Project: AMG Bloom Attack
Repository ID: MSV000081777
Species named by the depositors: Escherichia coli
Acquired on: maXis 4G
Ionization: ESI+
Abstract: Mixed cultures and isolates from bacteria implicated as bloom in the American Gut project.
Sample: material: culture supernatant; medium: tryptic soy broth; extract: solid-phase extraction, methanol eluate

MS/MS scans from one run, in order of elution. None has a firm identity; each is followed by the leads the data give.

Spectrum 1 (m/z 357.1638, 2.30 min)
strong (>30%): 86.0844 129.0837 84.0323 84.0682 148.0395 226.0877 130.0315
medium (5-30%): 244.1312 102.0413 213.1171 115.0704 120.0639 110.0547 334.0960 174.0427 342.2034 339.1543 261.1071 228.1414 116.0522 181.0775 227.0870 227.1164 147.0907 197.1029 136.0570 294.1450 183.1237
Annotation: Neutral losses: H2O to 339.1543. Low-mass fragments fit 120.0639 C4H10NO3+. No formula scored well. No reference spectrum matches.

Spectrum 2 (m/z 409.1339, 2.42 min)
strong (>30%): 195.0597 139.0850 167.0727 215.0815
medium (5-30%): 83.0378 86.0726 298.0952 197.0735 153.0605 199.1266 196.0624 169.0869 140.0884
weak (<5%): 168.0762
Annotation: Ranked ion formulas (unconfirmed): C20H20F3N2O4+ 0.22; C21H21N4O3S+ 0.10. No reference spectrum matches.

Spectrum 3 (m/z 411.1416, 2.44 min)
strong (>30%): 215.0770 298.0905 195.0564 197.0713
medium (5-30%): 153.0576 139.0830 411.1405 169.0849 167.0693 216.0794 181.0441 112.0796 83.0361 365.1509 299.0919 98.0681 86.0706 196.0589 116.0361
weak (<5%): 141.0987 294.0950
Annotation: No formula scored well. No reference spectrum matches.

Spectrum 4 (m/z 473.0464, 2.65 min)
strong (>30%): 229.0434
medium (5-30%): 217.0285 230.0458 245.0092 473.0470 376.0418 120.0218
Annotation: Ranked ion formulas (unconfirmed): C20H13N2O12+ 0.11. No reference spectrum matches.

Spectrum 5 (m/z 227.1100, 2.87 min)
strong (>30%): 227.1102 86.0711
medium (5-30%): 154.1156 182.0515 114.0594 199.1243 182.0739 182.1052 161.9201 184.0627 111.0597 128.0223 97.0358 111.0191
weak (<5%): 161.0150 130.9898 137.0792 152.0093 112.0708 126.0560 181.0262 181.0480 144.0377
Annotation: Neutral losses: C2H7N to 182.0515. No formula scored well. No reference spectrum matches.

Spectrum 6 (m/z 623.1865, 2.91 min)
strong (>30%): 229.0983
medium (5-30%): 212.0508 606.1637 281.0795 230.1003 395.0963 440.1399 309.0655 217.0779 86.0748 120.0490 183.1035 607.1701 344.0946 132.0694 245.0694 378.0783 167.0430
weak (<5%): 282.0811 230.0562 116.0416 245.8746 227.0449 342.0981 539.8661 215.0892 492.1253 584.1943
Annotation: Ranked ion formulas (unconfirmed): C32H35N2O7S2+ 0.10. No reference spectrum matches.

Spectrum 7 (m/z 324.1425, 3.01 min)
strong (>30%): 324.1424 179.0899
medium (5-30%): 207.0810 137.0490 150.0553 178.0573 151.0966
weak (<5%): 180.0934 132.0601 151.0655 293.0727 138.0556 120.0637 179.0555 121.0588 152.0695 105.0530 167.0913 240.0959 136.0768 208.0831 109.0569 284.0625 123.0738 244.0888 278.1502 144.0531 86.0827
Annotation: Low-mass fragments fit 120.0637 C4H10NO3+, 105.0530 C4H9O3+. No formula scored well. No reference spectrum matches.

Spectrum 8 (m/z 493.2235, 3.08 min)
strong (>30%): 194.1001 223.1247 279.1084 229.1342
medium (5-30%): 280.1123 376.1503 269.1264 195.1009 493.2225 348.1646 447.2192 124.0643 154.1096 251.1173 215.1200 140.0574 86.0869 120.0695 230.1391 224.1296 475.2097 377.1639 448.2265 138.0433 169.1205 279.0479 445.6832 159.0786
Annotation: Neutral losses: CH2O2 to 447.2192. No formula scored well. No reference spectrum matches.

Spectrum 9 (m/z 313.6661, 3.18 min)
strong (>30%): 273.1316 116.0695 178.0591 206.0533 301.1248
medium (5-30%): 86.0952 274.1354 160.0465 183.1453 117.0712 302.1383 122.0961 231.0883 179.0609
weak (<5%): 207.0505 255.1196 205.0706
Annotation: Low-mass fragments fit 86.0952 C5H12N+. No formula scored well. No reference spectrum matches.
